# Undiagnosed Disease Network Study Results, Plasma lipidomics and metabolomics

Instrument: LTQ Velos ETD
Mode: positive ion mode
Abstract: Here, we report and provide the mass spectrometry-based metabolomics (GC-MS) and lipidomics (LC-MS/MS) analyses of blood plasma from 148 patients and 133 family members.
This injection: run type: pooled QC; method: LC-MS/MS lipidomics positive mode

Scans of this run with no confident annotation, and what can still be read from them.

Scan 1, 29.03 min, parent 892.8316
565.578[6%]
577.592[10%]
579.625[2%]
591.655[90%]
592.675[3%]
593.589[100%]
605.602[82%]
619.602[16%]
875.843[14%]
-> Tentative composition C56H110NO6+. This scan alone may not settle the call.

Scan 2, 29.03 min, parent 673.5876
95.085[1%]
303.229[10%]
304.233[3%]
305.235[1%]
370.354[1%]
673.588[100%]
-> Likely formula C45H78O2 ([M+Na]+, ion C45H78NaO2+). This scan alone may not settle the call.

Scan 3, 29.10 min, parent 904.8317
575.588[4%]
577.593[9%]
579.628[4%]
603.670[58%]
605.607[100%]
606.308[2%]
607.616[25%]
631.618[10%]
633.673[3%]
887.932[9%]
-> Tentative composition C57H110NO6+. This scan alone may not settle the call.

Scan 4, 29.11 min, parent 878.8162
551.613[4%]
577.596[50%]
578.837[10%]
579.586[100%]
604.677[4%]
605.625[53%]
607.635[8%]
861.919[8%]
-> Tentative composition C55H108NO6+.

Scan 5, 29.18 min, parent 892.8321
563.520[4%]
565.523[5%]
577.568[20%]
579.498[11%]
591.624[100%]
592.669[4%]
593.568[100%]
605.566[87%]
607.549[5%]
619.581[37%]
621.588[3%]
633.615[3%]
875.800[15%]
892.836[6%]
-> Tentative composition C56H110NO6+. This scan alone may not settle the call.

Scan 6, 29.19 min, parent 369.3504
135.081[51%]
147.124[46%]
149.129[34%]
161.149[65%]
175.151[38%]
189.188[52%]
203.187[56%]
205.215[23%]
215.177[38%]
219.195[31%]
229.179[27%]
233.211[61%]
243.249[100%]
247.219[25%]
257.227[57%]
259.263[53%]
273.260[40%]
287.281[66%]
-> Tentative composition C27H45+. This scan alone may not settle the call. Some main peaks are unassigned, so the spectrum may be mixed.

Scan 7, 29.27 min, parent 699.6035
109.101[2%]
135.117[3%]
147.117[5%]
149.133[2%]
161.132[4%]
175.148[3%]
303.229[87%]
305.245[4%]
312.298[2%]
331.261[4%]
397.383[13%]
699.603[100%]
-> Main product ions: 397.383 C29H49+, 331.261 C20H36NaO2+, 305.245 C18H34NaO2+, 303.229 C18H32NaO2+, 161.132 C12H17+, 147.117 C11H15+. [M+Na]+ of C47H80O2; a weak lead is SE 29:1/18:2, CCCCCC=CCC=CCCCCCCCC(=O)OC1CCC2(C)C(=CCC3C2CCC2(C)C(C(C)CCC(CC)C(C)C)CCC32)C1 or something close to it.
Candidates for C47H80O2 [M+Na]+, with the chance of each: SE 29:1/18:2, CCCCCC=CCC=CCCCCCCCC(=O)OC1CCC2(C)C(=CCC3C2CCC2(C)C(C(C)CCC(CC)C(C)C)CCC32)C1 0.59; CCCCCC1CC1CC1CC1CCCCCCCC(=O)OC1CCC2(C)C(=CCC3C2CCC2(C)C(C(C)CCCC(C)C)CCC32)C1 0.04; other 0.37

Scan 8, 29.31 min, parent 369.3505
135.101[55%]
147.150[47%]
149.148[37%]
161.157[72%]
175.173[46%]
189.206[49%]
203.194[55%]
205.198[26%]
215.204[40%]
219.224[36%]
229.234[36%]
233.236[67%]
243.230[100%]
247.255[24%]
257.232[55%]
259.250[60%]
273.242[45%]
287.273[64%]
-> The ion is C27H45+. This scan alone may not settle the call. Some main peaks are unassigned, so the spectrum may be mixed.

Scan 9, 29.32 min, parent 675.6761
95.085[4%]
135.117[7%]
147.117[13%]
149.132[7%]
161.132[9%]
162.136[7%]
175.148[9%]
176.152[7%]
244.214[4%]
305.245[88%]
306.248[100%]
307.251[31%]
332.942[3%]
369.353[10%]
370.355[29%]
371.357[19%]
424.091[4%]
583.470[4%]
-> Fragments with one fitting formula: 161.132 C12H17+, 149.132 C11H17+, 147.117 C11H15+, 135.117 C10H15+.

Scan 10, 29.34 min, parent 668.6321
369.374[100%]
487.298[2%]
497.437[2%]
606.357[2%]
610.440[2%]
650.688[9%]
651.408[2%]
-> Tentative composition C45H82NO2+.

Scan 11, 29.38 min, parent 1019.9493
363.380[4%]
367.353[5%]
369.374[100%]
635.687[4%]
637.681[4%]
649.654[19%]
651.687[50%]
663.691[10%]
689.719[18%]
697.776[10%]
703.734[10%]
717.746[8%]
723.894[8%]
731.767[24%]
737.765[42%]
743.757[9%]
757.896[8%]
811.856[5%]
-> Tentative composition C72H123O2+. This scan alone may not settle the call.

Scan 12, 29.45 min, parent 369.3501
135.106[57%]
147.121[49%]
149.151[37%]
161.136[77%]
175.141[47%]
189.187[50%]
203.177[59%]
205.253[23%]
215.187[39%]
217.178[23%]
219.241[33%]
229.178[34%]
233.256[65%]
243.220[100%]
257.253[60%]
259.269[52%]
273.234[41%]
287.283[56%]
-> Tentative composition C27H45+. This scan alone may not settle the call. Some main peaks are unassigned, so the spectrum may be mixed.

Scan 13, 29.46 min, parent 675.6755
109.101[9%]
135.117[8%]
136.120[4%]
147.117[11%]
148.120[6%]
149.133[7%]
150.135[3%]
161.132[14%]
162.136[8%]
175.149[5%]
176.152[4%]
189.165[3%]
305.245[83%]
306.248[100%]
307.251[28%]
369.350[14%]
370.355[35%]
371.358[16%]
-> Fragments with one fitting formula: 161.132 C12H17+, 147.117 C11H15+, 135.117 C10H15+, 109.101 C8H13+.

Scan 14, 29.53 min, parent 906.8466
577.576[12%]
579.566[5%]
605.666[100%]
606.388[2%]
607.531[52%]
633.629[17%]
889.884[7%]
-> Tentative composition C57H112NO6+.

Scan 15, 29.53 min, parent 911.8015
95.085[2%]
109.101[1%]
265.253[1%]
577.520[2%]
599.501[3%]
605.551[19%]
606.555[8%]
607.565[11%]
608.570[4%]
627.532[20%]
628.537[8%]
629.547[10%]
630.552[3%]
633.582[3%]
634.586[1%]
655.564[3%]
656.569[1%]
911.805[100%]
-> Fragments: 655.564 C41H76NaO4+, 627.532 C39H72NaO4+, 607.565 C39H75O4+, 605.551 C39H73O4+. Likely formula C57H108O6 ([M+Na]+, ion C57H108NaO6+).

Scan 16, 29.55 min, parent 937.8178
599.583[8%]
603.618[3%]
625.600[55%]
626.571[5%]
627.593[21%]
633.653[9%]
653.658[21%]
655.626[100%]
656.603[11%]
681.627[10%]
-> The ion is C59H110NaO6+. This scan alone may not settle the call.

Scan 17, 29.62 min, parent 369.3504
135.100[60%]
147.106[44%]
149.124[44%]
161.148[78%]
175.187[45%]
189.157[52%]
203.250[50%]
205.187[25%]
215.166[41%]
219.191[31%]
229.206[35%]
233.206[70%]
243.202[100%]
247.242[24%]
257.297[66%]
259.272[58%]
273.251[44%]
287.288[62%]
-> Tentative composition C27H45+. This scan alone may not settle the call. Some main peaks are unassigned, so the spectrum may be mixed.

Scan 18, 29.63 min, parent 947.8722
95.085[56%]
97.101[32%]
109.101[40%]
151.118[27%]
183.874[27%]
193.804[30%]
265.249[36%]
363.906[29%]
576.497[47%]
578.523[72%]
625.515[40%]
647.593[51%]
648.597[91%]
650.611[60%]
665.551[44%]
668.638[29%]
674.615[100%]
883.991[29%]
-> Tentative composition C59H115N2O6+. Another ion of the same compound would help confirm this.

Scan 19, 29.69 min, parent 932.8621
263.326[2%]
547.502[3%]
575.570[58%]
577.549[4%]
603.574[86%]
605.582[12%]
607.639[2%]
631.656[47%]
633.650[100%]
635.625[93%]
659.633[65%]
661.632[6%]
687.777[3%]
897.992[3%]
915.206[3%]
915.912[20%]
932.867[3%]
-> Tentative composition C59H114NO6+. This scan alone may not settle the call.

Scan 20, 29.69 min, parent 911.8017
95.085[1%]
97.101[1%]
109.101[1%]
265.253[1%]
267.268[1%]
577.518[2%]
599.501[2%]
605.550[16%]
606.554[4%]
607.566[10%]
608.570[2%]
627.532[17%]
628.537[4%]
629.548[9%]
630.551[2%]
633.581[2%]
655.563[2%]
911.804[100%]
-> Fragments: 633.581 C41H77O4+, 627.532 C39H72NaO4+, 607.566 C39H75O4+, 605.550 C39H73O4+. Likely formula C57H108O6 ([M+Na]+, ion C57H108NaO6+).

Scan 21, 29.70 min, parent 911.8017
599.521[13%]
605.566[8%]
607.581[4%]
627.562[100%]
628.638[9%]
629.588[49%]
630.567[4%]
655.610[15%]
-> The ion is C57H108NaO6+. This scan alone may not settle the call.

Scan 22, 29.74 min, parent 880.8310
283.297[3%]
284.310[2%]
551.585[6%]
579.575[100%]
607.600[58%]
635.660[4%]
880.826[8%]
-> The ion is C55H110NO6+.

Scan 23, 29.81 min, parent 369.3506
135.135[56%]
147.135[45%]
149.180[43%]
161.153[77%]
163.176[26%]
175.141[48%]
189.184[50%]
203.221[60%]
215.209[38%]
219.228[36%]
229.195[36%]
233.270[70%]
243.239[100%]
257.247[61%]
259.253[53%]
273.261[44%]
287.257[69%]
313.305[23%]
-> Tentative composition C27H45+. This scan alone may not settle the call. Some main peaks are unassigned, so the spectrum may be mixed.

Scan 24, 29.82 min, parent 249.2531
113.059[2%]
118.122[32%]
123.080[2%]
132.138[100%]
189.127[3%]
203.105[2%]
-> Fragments with one fitting formula: 132.138 C7H18NO+, 118.122 C6H16NO+.

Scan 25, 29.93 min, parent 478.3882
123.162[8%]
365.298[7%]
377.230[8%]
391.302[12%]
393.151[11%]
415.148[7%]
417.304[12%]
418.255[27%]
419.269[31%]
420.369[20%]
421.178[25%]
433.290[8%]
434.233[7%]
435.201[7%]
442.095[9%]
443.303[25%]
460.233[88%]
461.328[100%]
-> Tentative composition C29H52NO4+.
